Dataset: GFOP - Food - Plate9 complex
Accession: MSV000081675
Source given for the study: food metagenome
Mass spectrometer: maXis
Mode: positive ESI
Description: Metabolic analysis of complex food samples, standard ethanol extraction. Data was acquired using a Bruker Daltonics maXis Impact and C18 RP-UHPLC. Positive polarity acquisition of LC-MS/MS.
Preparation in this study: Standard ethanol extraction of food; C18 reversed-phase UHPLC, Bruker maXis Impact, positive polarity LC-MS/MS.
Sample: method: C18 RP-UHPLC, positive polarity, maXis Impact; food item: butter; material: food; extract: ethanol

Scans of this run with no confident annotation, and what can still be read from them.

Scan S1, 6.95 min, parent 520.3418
184.0748(100.0) (C5H15NO4P+)
339.2906(69.5) (C21H39O3+)
520.3396(17.9) (precursor)
104.1075(16.5) (C5H14NO+)
340.2899(13.0)
459.2485(8.8)
125.0009(7.6) (C2H6O4P+)
337.2705(6.5)
352.2908(6.2)
111.1183(5.6) (C8H15+)
185.0787(4.9)
313.2773(4.9)
83.0859(4.6) (C6H11+)
146.9846(4.4) (C4H4O4P+)
184.0286(3.8)
Assignment: A weak lead: LPC 18:2, C26H50NO7P, [M+H]+. Confidence 0.60.

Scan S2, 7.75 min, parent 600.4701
133.0871(100.0) (C6H13O3+)
415.2552(52.3) (C18H39O10+)
89.0607(45.5) (C4H9O2+)
177.1137(44.4) (C8H17O4+)
134.0898(11.3)
416.2577(9.6)
600.4713(8.0) (precursor)
221.1414(7.4)
371.2253(7.1)
178.1180(5.1)
131.0711(4.0)
309.1908(3.6)
283.1785(3.4)
327.2062(3.4)
Assignment: Likely Polidocanol, CCCCCCCCCCCCOCCOCCOCCOCCOCCOCCOCCOCCOCCO or a close isomer (C30H62O10, [M+NH4]+). Likely class: Organooxygen compounds. Confidence 0.73.
Candidates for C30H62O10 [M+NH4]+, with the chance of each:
  Polidocanol, CCCCCCCCCCCCOCCOCCOCCOCCOCCOCCOCCOCCOCCO (0.73)
  other (0.27)

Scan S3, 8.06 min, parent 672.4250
613.3474(100.0)
489.3595(98.1)
184.0748(87.1)
672.4238(47.4) (precursor)
490.3612(32.8)
146.9844(25.5) (C4H4O4P+)
614.3525(22.3)
309.2785(15.2) (C18H38NaO2+)
133.0860(14.1)
484.4097(13.4)
467.3773(12.9) (C28H51O5+)
615.3563(9.0)
478.3284(7.0) (C22H50NNaO6P+)
310.2792(6.8)
491.3709(6.4)
468.3781(6.2)
89.0622(5.2)
669.4227(5.1)
342.3102(5.0)
483.4142(4.5)
86.0955(4.4)
650.0522(4.4)
Assignment: Composition C33H64NNaO9P+; not identified further. Confidence 0.99.

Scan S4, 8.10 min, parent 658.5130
133.0876(100.0) (C6H13O3+)
177.1135(47.2) (C8H17O4+)
459.2834(47.1) (C20H43O11+)
89.0605(34.4) (C4H9O2+)
339.2534(19.3)
515.3741(19.2)
519.4083(16.3)
658.5148(15.1) (precursor)
309.2780(12.4)
460.2852(12.1)
221.1401(11.8) (C10H21O5+)
656.3967(10.3)
131.0700(7.0)
516.3753(7.0)
134.0907(6.9)
415.2548(6.7) (C18H39O10+)
613.3552(6.6)
178.1180(4.9)
327.2066(4.4)
164.0106(3.9)
520.4070(3.8)
120.9673(3.7)
614.3521(3.4)
371.2285(3.4)
309.1958(3.4)
Assignment: Ion C33H72NO11+, likely [M+NH4]+ of C33H68O11; structure open. A better scan would help confirm this. Confidence 0.85.
Candidates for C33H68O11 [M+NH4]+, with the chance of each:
  CCCCCCCCCCCC(C)OCCOCCOCCOCCOCCOCCOCCOCCOCCOCCO (0.11)
  C13-Alcohol-10-ethoxylate, CCCCCCCCCCCCCOCCOCCOCCOCCOCCOCCOCCOCCOCCOCCO (0.09)
  other (0.80)

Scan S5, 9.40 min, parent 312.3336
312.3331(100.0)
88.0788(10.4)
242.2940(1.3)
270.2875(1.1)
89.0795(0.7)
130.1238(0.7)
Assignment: Neutral losses: C3H6 to 270.2875. No confident formula. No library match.

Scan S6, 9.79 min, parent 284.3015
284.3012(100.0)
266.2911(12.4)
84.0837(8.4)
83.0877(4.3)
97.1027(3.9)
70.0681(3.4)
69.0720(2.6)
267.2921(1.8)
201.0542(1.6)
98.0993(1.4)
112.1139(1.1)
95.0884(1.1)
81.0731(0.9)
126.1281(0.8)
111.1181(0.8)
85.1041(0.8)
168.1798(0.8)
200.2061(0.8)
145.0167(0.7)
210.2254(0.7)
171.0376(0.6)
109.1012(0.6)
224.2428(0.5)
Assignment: Neutral losses: H2O to 266.2911. No confident formula. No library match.

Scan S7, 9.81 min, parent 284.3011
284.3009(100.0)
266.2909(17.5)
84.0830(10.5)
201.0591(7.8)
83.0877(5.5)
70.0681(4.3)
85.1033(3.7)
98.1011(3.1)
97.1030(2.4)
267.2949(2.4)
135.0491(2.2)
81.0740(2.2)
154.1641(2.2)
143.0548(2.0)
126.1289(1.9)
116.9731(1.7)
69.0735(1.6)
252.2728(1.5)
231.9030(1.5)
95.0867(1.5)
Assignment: Neutral losses: H2O to 266.2909. No confident formula. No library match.

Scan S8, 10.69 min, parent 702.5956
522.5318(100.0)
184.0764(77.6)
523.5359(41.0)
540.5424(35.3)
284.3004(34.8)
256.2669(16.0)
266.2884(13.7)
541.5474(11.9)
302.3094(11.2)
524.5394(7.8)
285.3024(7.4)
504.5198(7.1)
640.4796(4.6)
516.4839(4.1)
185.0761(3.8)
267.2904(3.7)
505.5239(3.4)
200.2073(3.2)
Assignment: Neutral losses: C6H10O5 to 540.5424, C6H12O6 to 522.5318. No confident formula. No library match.

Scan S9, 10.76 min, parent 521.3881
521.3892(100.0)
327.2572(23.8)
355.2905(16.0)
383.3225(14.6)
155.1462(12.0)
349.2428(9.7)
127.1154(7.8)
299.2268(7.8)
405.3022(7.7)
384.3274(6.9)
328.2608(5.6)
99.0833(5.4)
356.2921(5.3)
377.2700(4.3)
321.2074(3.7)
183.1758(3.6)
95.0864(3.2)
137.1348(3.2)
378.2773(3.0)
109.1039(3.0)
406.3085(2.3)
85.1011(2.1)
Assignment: Fragments with one fitting formula: 95.0864 C7H11+, 85.1011 C6H13+. No confident formula. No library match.

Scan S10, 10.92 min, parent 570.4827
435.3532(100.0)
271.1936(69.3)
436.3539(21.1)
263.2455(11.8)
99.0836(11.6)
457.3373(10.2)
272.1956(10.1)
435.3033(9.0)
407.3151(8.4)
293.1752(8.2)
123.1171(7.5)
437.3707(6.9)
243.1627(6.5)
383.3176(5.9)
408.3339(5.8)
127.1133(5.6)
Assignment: Fragments with one fitting formula: 127.1133 C8H15O+, 123.1171 C9H15+. No confident formula. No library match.

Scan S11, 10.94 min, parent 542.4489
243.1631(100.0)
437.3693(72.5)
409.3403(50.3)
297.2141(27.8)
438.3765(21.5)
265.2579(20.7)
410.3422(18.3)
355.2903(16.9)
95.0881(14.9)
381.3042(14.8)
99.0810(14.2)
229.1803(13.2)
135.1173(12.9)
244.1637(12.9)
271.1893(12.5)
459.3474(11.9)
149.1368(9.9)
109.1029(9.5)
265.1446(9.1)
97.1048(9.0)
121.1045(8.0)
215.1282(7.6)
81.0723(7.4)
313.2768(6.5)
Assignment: Fragments with one fitting formula: 135.1173 C10H15+, 99.0810 C6H11O+. No confident formula. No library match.

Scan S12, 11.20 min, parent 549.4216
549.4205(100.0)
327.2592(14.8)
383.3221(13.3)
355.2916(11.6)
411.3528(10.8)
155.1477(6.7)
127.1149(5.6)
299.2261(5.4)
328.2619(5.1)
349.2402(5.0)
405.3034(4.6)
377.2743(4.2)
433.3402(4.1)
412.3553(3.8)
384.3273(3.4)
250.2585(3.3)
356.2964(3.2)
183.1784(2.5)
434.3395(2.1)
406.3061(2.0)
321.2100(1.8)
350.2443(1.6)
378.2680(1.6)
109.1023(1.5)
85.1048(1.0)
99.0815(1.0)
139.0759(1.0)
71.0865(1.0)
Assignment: Fragments with one fitting formula: 109.1023 C8H13+, 99.0815 C6H11O+, 71.0865 C5H11+. No confident formula. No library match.

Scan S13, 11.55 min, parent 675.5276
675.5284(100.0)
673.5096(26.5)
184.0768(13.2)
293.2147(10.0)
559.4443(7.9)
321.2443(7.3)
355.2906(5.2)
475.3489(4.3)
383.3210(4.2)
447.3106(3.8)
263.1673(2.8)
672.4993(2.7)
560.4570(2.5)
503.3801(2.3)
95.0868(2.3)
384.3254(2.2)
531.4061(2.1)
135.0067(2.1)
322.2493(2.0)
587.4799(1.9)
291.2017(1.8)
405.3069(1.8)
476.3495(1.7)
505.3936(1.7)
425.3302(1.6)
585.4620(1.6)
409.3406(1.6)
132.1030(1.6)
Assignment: Fragments with one fitting formula: 132.1030 C6H14NO2+, 95.0868 C7H11+. No confident formula. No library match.

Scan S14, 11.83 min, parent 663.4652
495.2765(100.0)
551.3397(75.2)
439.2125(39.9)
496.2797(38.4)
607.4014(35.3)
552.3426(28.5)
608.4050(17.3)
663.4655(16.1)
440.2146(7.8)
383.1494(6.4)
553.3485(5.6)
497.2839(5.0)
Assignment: Tentative formulas, best first: C42H63O6+ (score 0.39, explains 48%). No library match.

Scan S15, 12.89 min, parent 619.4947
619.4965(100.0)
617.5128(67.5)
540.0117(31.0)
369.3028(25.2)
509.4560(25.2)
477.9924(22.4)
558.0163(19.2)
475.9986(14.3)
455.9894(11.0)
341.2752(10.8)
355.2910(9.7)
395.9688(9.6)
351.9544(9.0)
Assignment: Composition C36H68NaO6+; not identified further.

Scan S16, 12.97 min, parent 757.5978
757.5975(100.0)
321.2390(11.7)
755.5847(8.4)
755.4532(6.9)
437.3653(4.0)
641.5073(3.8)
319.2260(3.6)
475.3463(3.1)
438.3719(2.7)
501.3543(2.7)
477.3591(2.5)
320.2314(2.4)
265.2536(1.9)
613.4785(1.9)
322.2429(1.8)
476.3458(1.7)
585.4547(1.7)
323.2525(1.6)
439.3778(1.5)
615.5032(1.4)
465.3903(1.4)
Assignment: Tentative composition C45H82NaO7+. A better scan would help confirm this.

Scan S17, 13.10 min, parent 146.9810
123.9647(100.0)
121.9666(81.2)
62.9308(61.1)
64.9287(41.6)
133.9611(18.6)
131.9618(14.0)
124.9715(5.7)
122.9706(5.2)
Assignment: Likely inorganic or metal-containing ion. Confidence 0.80.

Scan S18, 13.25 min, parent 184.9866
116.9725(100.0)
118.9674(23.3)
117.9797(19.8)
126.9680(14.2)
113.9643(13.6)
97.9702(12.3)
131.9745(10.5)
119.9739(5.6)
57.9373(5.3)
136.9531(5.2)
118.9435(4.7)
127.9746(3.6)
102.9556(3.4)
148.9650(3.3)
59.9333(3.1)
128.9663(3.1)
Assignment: Likely inorganic or metal-containing ion. Confidence 0.80.
